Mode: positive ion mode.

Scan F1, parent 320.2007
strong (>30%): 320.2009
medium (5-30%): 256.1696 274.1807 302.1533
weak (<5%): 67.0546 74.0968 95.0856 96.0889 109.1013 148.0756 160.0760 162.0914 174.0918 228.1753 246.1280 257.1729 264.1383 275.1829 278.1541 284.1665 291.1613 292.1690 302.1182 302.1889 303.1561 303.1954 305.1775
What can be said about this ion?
Ion formula probably C22H26NO+. A better scan would help confirm this. Observed at 3.2 min.

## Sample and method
Source given for the study: environmental samples
Instrument: Q Exactive
Preparation in this study: C18 reversed-phase UHPLC on a Thermo Q Exactive, positive-mode data-dependent LC-MS/MS.
Method: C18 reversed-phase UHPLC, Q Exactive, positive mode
Study: EMP 500 Metabolomics
Tags: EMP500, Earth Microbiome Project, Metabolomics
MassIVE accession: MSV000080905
